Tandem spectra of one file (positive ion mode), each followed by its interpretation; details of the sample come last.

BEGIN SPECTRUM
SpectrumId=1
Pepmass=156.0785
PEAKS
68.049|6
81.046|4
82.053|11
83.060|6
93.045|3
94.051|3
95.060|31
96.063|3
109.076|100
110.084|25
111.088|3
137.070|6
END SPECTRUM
C6H10N3O2+; most likely C6H9N3O2 as [M+H]+. No structure assigned. Retention time: 0.3 min.

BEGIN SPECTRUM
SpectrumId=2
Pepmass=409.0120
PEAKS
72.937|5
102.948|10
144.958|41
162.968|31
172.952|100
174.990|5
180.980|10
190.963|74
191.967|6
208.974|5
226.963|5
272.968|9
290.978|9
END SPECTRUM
Reads as inorganic or metal-containing ion. Estimated probability 0.80. Retention time: 0.5 min.

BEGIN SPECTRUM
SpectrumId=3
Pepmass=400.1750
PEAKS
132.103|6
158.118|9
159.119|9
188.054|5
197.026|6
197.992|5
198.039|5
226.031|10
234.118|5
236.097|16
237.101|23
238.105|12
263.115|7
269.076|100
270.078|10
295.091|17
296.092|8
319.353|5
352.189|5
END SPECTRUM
[M+H]+ of C21H25N3O3S; best candidate, uncertain: 7-Hydroxy Quetiapine, OCCOCCN1CCN(C2=Nc3ccc(O)cc3Sc3ccccc32)CC1. Class: Benzothiazepines. Estimated probability 0.64. Retention time: 3.1 min.
Ranked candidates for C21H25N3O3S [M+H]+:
7-Hydroxy Quetiapine, OCCOCCN1CCN(C2=Nc3ccc(O)cc3Sc3ccccc32)CC1, p=64%
Quetiapine Sulfoxide, [O-][S+]1c2ccccc2N=C(N2CCN(CCOCCO)CC2)c2ccccc21, p=6%
OCCOCCN1CCN(C2=Nc3cc(O)ccc3Sc3ccccc32)CC1, p=4%
none of these, p=26%
Peak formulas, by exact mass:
295.091 = C17H15N2OS+ (C4H11NO2 lost)
269.076 = C15H13N2OS+ (C6H13NO2 lost)
263.115 = C17H15N2O+ (C4H11NO2S lost)
237.101 = C15H13N2O+ (C6H13NO2S lost)
226.031 = C13H8NOS+ (C8H18N2O2 lost)
197.026 = C9H9O3S+
188.054 = C11H10NS+
159.119 = C9H19S+
158.118 = C8H16NO2+

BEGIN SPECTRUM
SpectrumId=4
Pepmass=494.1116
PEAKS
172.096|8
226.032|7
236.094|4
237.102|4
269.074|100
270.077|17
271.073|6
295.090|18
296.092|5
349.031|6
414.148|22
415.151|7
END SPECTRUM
C21H24N3O7S2+; most likely C21H23N3O7S2 as [M+H]+. No structure assigned. Estimated probability 0.81. Retention time: 3.2 min.
Peak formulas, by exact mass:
414.148 = C21H24N3O4S+ (SO3 lost)
172.096 = C8H14NO3+

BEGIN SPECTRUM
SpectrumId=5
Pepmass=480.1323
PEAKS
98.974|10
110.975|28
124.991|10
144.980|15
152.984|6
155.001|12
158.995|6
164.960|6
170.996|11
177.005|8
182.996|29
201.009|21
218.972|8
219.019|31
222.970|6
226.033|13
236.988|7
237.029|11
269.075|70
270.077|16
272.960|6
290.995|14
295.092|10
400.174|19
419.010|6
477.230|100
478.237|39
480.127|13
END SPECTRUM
C21H26N3O6S2+; most likely C21H25N3O6S2 as [M+H]+. No structure assigned. Class: Benzothiazepines. This scan alone may not settle the call. Estimated probability 0.91. Retention time: 3.2 min.
Ranked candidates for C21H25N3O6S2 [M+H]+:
O=S(=O)(O)Oc1ccc2c(c1)Sc1ccccc1C(N1CCN(CCOCCO)CC1)=N2 (in silico), p=18%
none of these, p=82%
Peak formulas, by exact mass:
480.127 = C21H26N3O6S2+ (precursor)
272.960 = C8H5N2O5S2+
236.988 = C7H9O5S2+
182.996 = C4H7O6S+
170.996 = C3H7O6S+
164.960 = C2HN2O5S+
158.995 = C2H7O6S+
155.001 = C3H7O5S+
152.984 = C3H5O5S+
144.980 = CH5O6S+
124.991 = C2H5O4S+
110.975 = CH3O4S+
98.974 = H3O4S+

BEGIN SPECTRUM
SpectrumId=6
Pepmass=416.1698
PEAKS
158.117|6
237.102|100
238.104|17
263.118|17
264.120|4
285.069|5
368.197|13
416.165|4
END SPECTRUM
[M+H]+ of C21H25N3O4S; best candidate, uncertain: O=S1c2cc(O)ccc2N=C(N2CCN(CCOCCO)CC2)c2ccccc21. Class: Benzothiazepines. Estimated probability 0.55. Retention time: 3.3 min.
Ranked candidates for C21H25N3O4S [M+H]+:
O=S1c2cc(O)ccc2N=C(N2CCN(CCOCCO)CC2)c2ccccc21, p=55%
O=S1c2ccccc2N=C(N2CCN(CCOCCO)CC2)c2cc(O)ccc21 (in silico), p=3%
none of these, p=42%
Peak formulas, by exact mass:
416.165 = C21H26N3O4S+ (precursor)
368.197 = C21H26N3O3+ (OS lost)
158.117 = C8H16NO2+

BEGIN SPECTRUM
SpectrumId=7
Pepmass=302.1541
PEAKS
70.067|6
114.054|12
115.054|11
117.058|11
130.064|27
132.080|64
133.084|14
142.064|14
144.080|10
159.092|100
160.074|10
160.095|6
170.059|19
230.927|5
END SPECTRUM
[M+H]+ of C16H19N3O3; probably trp-pro, NC(Cc1c[nH]c2ccccc12)C(=O)N1CCCC1C(=O)O or a near isomer. Class: Carboxylic acids and derivatives. Estimated probability 0.84. Retention time: 3.3 min.
Ranked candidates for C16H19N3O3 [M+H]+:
trp-pro, NC(Cc1c[nH]c2ccccc12)C(=O)N1CCCC1C(=O)O, p=84%
none of these, p=16%
Peak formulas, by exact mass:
170.059 = C11H8NO+ (C5H12N2O2 lost)
160.074 = C10H10NO+ (C6H10N2O2 lost)
159.092 = C10H11N2+ (C6H9NO3 lost)
144.080 = C10H10N+ (C6H10N2O3 lost)
142.064 = C10H8N+ (C6H12N2O3 lost)
132.080 = C9H10N+ (C7H10N2O3 lost)
130.064 = C9H8N+ (C7H12N2O3 lost)
115.054 = C9H7+ (C7H13N3O3 lost)
114.054 = C5H8NO2+ (C11H12N2O lost)

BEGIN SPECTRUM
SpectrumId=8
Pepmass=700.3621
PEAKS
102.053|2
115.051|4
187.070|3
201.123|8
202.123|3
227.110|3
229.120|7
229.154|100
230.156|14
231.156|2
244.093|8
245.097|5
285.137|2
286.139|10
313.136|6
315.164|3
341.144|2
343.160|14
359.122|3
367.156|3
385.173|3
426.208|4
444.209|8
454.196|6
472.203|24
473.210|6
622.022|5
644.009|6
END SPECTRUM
Best ion formula, uncertain: C30H50N7O12+. Estimated probability 0.69. Retention time: 3.5 min.
Peak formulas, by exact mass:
472.203 = C19H30N5O9+
229.154 = C11H21N2O3+
201.123 = C9H17N2O3+
115.051 = C4H7N2O2+

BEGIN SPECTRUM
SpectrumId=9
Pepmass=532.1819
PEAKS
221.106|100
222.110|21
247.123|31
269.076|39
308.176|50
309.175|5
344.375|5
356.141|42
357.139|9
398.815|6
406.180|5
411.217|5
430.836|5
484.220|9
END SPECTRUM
C25H30N3O8S+; most likely C25H29N3O8S as [M+H]+. No structure assigned. Class: Benzothiazepines. Estimated probability 0.83. Retention time: 3.6 min.
Ranked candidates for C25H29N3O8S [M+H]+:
O=C(O)C1OC(OCCN2CCN(C3=Nc4ccccc4[S+]([O-])c4ccccc43)CC2)C(O)C(O)C1O (in silico), p=13%
none of these, p=87%
Peak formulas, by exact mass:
356.141 = C19H22N3O2S+ (C6H8O6 lost)
221.106 = C15H13N2+

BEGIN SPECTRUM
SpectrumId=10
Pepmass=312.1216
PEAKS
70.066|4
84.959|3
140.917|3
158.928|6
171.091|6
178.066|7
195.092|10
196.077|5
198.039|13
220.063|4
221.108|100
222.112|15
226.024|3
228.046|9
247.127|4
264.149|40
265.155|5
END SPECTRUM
[M+H]+ of C17H17N3OS, probably 6-piperazin-1-ylbenzo[b][1,4]benzothiazepine 11-oxide, O=S1c2ccccc2N=C(N2CCNCC2)c2ccccc21. Class: Benzothiazepines. Estimated probability 0.76. Retention time: 3.7 min.
Ranked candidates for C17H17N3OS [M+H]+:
6-piperazin-1-ylbenzo[b][1,4]benzothiazepine 11-oxide, O=S1c2ccccc2N=C(N2CCNCC2)c2ccccc21, p=76%
none of these, p=24%
Peak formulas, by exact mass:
264.149 = C17H18N3+ (OS lost)
228.046 = C13H10NOS+ from *C1=Nc2ccccc2S(=O)c2ccccc21
171.091 = C11H11N2+ (C6H7NOS lost)
70.066 = C4H8N+

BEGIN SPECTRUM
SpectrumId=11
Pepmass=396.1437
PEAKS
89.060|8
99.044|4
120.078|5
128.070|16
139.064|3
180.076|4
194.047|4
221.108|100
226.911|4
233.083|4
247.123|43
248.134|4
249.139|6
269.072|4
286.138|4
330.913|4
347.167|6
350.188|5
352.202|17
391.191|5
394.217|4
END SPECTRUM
Best ion formula, uncertain: C21H22N3O3S+. This ion alone may not settle the call. Estimated probability 0.62. Retention time: 3.8 min.
Peak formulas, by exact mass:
249.139 = C17H17N2+ (C4H5NO3S lost)
180.076 = C8H10N3O2+
128.070 = C6H10NO2+

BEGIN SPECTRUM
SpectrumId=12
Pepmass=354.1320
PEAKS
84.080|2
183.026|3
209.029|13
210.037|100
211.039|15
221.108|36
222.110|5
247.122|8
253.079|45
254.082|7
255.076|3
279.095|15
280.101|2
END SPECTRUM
C19H20N3O2S+; most likely C19H19N3O2S as [M+H]+. No structure assigned. Estimated probability 0.79. Retention time: 4.0 min.
Peak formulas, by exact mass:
279.095 = C17H15N2S+ (C2H5NO2 lost)
253.079 = C15H13N2S+ (C4H7NO2 lost)
247.122 = C17H15N2+ (C2H5NO2S lost)
210.037 = C13H8NS+ (C6H12N2O2 lost)

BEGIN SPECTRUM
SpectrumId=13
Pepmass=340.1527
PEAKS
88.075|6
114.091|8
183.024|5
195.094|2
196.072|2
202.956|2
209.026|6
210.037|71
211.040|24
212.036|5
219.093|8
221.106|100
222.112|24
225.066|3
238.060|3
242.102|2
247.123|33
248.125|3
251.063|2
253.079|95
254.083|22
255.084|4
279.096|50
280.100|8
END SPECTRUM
[M+H]+ of C19H21N3OS; best candidate, uncertain: Quetiapine Hydroxy Impurity, OCCN1CCN(C2=Nc3ccccc3Sc3ccccc32)CC1. Class: Benzothiazepines. Estimated probability 0.66. Retention time: 4.1 min.
Ranked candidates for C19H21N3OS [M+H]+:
Quetiapine Hydroxy Impurity, OCCN1CCN(C2=Nc3ccccc3Sc3ccccc32)CC1, p=66%
[CH2-][S+]1C2=C(C=C=C2)C(N2CCN(CCO)CC2)=Nc2ccccc21 (in silico), p=3%
none of these, p=31%
Peak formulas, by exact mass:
279.096 = C17H15N2S+ (C2H7NO lost)
253.079 = C15H13N2S+ (C4H9NO lost)
221.106 = C15H13N2+ (C4H9NOS lost)
210.037 = C13H8NS+ (C6H14N2O lost)
114.091 = C6H12NO+
88.075 = C4H10NO+

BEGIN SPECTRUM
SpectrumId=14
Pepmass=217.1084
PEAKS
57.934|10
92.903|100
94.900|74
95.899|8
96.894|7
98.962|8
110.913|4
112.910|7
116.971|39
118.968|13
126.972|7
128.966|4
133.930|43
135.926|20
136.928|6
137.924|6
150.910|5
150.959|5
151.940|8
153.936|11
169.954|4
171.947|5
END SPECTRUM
Reads as inorganic or metal-containing ion. Estimated probability 0.80. Retention time: 13.3 min.

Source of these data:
Species: Homo sapiens
MS platform: maXis
Preparation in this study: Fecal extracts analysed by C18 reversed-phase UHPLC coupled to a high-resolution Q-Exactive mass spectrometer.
Material: feces
Clinical group: Crohn's disease
Project: IBD Severity Part 2 Human Samples
MassIVE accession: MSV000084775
